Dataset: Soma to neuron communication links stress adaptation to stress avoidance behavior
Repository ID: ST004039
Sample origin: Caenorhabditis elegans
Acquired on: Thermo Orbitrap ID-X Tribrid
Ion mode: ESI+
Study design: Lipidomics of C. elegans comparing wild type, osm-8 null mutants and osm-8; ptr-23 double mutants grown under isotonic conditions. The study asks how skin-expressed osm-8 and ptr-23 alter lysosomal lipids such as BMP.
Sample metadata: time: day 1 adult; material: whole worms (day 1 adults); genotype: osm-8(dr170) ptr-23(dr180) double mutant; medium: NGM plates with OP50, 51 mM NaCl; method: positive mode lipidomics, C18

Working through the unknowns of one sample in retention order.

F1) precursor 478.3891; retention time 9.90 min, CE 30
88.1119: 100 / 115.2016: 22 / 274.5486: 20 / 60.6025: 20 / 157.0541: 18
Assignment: Tentative composition C29H52NO4+. Class: Steroids and steroid derivatives. The spectrum may be mixed.
Assigned peaks: m/z 88.1119 C5H14N+

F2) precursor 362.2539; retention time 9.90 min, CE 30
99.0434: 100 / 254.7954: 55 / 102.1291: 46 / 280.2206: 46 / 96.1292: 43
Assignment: Tentative composition C18H36NO6+. This scan alone may not settle the call. The spectrum may be mixed.

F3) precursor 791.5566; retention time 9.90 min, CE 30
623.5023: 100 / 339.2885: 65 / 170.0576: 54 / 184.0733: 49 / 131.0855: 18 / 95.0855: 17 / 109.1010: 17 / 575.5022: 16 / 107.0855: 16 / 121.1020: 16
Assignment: Low-mass fragments fit 131.0855 C10H11+, 109.1010 C8H13+, 107.0855 C8H11+, 95.0855 C7H11+.

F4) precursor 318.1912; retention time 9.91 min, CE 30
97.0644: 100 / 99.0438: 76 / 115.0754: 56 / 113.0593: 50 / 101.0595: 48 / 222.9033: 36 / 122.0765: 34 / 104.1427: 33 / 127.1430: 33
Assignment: Tentative composition C15H28NO6+.
Assigned peaks: m/z 97.0644 C6H9O+ | m/z 99.0438 C5H7O2+ | m/z 101.0595 C5H9O2+ | m/z 113.0593 C6H9O2+ | m/z 115.0754 C6H11O2+

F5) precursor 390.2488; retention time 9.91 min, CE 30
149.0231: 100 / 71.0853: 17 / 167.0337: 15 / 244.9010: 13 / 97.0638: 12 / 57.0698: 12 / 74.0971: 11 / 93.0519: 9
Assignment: Low-mass fragments fit 71.0853 C5H11+, 57.0698 C4H9+.

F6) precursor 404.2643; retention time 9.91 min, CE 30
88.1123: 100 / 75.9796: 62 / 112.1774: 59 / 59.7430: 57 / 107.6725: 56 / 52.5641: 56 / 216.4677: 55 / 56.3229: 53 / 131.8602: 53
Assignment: Tentative composition C20H38NO7+. Another ion of the same compound would help confirm this. Some main peaks are unassigned, so the spectrum may be mixed.

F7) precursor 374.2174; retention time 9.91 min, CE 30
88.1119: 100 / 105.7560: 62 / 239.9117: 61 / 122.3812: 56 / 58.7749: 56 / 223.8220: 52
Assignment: Tentative composition C18H32NO7+. This scan alone may not settle the call. Some main peaks are unassigned, so the spectrum may be mixed. The spectrum may be mixed.

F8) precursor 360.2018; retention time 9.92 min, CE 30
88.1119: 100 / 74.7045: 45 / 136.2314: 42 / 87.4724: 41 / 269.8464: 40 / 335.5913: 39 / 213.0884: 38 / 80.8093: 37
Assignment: Tentative composition C17H30NO7+. Another ion of the same compound would help confirm this. Some main peaks are unassigned, so the spectrum may be mixed. The spectrum may be mixed.

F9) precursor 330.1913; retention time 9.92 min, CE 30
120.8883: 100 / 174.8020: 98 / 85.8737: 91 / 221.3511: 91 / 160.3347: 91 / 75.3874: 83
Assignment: Tentative composition C16H28NO6+. This scan alone may not settle the call. Some main peaks are unassigned, so the spectrum may be mixed. The spectrum may be mixed.

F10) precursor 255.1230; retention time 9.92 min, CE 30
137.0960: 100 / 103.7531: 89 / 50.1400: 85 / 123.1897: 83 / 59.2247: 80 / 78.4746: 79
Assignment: Tentative composition C13H19O5+. Another ion of the same compound would help confirm this. Some main peaks are unassigned, so the spectrum may be mixed. The spectrum may be mixed.

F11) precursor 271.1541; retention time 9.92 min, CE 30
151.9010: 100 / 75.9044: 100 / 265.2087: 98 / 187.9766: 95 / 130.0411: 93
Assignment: Tentative composition C14H23O5+. Another ion of the same compound would help confirm this. Some main peaks are unassigned, so the spectrum may be mixed. The spectrum may be mixed.

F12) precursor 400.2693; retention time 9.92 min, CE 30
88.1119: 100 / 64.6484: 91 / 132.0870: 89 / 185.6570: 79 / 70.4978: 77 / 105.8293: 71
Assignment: Tentative composition C21H38NO6+. This scan alone may not settle the call. Some main peaks are unassigned, so the spectrum may be mixed. The spectrum may be mixed.

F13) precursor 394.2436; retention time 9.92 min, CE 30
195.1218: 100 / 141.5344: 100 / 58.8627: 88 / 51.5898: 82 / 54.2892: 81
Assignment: Tentative composition C18H36NO8+. Another ion of the same compound would help confirm this. Some main peaks are unassigned, so the spectrum may be mixed. The spectrum may be mixed.

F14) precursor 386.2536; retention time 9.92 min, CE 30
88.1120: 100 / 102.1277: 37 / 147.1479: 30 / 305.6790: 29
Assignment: Tentative composition C20H36NO6+. This scan alone may not settle the call. The spectrum may be mixed.
Assigned peaks: m/z 88.1120 C5H14N+ | m/z 102.1277 C6H16N+

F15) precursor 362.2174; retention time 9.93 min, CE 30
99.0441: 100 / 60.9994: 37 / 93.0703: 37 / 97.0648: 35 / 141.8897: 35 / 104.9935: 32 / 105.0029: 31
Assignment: Tentative composition C17H32NO7+. This scan alone may not settle the call.
Assigned peaks: m/z 93.0703 C7H9+ | m/z 97.0648 C6H9O+ | m/z 99.0441 C5H7O2+

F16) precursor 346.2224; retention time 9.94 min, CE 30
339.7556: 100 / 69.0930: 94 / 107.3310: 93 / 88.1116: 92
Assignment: Tentative composition C17H32NO6+. This scan alone may not settle the call. Some main peaks are unassigned, so the spectrum may be mixed.

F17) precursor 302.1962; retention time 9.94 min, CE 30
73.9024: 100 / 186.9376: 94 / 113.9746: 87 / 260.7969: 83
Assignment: Tentative composition C15H28NO5+. This scan alone may not settle the call. Some main peaks are unassigned, so the spectrum may be mixed.

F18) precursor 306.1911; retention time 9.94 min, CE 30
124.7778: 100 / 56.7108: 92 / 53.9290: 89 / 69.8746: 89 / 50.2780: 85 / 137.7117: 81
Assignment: Tentative composition C14H28NO6+. This scan alone may not settle the call. Some main peaks are unassigned, so the spectrum may be mixed.

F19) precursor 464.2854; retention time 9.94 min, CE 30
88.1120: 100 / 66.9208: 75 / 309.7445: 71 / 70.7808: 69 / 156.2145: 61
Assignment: Tentative composition C22H42NO9+. Another ion of the same compound would help confirm this. Some main peaks are unassigned, so the spectrum may be mixed.

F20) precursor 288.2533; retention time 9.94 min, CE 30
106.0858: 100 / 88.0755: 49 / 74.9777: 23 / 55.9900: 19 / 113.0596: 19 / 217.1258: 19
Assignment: [M+H]+ of C16H33NO3; a weak lead is Lauryl diethanolamide, CCCCCCCCCCCC(=O)N(CCO)CCO or something close to it. Class: Fatty Acyls. The spectrum may be mixed.
Possible structures for C16H33NO3 [M+H]+ (probability): 0.56 Lauryl diethanolamide, CCCCCCCCCCCC(=O)N(CCO)CCO | 0.44 something else
Assigned peaks: m/z 88.0755 C4H10NO+ | m/z 106.0858 C4H12NO2+ | m/z 113.0596 C6H9O2+

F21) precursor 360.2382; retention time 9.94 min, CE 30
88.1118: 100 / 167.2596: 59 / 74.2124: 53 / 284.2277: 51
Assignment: Tentative composition C18H34NO6+. This scan alone may not settle the call. Some main peaks are unassigned, so the spectrum may be mixed.

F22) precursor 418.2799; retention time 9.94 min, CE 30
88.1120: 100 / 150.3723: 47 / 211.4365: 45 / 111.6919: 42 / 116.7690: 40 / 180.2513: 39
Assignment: Tentative composition C21H40NO7+. Another ion of the same compound would help confirm this. Some main peaks are unassigned, so the spectrum may be mixed. The spectrum may be mixed.

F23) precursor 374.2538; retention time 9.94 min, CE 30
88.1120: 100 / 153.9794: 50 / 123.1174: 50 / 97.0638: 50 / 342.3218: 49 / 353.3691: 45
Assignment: Tentative composition C19H36NO6+. This scan alone may not settle the call. The spectrum may be mixed.
Assigned peaks: m/z 88.1120 C5H14N+ | m/z 97.0638 C6H9O+ | m/z 123.1174 C9H15+

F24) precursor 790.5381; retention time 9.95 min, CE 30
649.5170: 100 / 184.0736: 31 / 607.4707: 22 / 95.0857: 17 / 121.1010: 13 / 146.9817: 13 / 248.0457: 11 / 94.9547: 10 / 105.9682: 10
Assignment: Ion formula C45H77NO8P+; adduct and structure open. Class: Glycerophospholipids. This scan alone may not settle the call.
Assigned peaks: m/z 95.0857 C7H11+ | m/z 105.9682 CHNO3P+ | m/z 121.1010 C9H13+ | m/z 184.0736 C5H15NO4P+ | m/z 248.0457 C12H11NO3P+ | m/z 607.4707 C40H63O4+ | m/z 649.5170 C43H69O4+

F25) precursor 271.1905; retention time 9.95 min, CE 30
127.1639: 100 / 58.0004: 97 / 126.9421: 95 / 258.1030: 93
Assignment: Tentative composition C15H27O4+. Another ion of the same compound would help confirm this. Some main peaks are unassigned, so the spectrum may be mixed. The spectrum may be mixed.

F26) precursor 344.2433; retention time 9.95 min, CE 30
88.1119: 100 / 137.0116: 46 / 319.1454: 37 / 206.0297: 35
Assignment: Tentative composition C18H34NO5+. This scan alone may not settle the call. The spectrum may be mixed.

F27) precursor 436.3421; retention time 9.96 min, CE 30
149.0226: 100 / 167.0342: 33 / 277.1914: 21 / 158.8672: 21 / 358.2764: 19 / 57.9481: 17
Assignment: Tentative composition C26H46NO4+.
Possible structures for C26H42O4 [M+NH4]+ (probability): 0.11 Dinonyl phthalate, CCCCCCCCCOC(=O)c1ccccc1C(=O)OCCCCCCCCC | 0.04 bis(2-ethylheptyl) benzene-1,2-dicarboxylate, CCCCCC(CC)COC(=O)c1ccccc1C(=O)OCC(CC)CCCCC | 0.03 Octyl decyl phthalate, CCCCCCCCCCOC(=O)c1ccccc1C(=O)OCCCCCCCC | 0.03 2-octadecoxycarbonylbenzoic acid, CCCCCCCCCCCCCCCCCCOC(=O)c1ccccc1C(=O)O | 0.79 something else
Assigned peaks: m/z 149.0226 C8H5O3+ | m/z 167.0342 C8H7O4+

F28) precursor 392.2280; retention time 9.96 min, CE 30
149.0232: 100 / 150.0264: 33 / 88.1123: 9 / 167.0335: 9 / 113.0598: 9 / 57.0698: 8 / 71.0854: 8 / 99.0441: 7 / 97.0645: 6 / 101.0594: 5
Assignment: Tentative composition C18H34NO8+. Another ion of the same compound would help confirm this. The spectrum may be mixed.
Assigned peaks: m/z 57.0698 C4H9+ | m/z 71.0854 C5H11+ | m/z 88.1123 C5H14N+ | m/z 97.0645 C6H9O+ | m/z 99.0441 C5H7O2+ | m/z 101.0594 C5H9O2+ | m/z 113.0598 C6H9O2+ | m/z 149.0232 C8H5O3+ | m/z 167.0335 C8H7O4+

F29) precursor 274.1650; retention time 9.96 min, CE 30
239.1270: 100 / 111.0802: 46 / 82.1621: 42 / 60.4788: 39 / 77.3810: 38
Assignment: Tentative composition C13H24NO5+. This scan alone may not settle the call.
Assigned peaks: m/z 111.0802 C7H11O+ | m/z 239.1270 C13H19O4+ loss of H2O + NH3

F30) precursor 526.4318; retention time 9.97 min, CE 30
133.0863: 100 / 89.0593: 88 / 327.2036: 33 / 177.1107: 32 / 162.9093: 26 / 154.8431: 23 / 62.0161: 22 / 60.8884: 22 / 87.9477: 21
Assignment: C27H60NO8+; most likely C27H56O8 as [M+NH4]+. No structure assigned. This scan alone may not settle the call.
Possible structures for C27H56O8 [M+NH4]+ (probability): 0.21 CCCCCCCCCCCCCOCCOCCOCCOCCOCCOCCOCCO | 0.05 CCCCCCCCCCCC(C)OCCOCCOCCOCCOCCOCCOCCO (in silico) | 0.74 something else

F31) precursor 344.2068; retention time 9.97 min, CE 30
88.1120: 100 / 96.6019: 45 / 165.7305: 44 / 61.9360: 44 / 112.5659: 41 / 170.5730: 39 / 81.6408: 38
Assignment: Tentative composition C17H30NO6+. Another ion of the same compound would help confirm this. Some main peaks are unassigned, so the spectrum may be mixed.

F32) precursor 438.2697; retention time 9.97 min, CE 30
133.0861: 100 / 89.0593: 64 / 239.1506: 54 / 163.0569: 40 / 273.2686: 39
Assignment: Tentative composition C20H40NO9+. The call may need more than this one scan. The spectrum may be mixed.
Assigned peaks: m/z 89.0593 C4H9O2+ | m/z 133.0861 C6H13O3+ | m/z 239.1506 C13H21NO3+•

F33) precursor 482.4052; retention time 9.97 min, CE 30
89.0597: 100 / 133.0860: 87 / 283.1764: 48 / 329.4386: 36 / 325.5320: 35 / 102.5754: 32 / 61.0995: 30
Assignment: C25H56NO7+; most likely C25H52O7 as [M+NH4]+. No structure assigned. Class: Organooxygen compounds. The spectrum may be mixed.
Possible structures for C25H52O7 [M+NH4]+ (probability): 0.30 CCCCCCCCCCCCCOCCOCCOCCOCCOCCOCCO | 0.04 CCCCCCCCCCCC(C)OCCOCCOCCOCCOCCOCCO (in silico) | 0.03 CC(C)CCCCCCCCCCOCCOCCOCCOCCOCCOCCO | 0.63 something else

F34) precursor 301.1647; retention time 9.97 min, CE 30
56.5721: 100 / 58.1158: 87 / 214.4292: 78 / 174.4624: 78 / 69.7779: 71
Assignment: Tentative composition C15H25O6+. Another ion of the same compound would help confirm this. Some main peaks are unassigned, so the spectrum may be mixed.
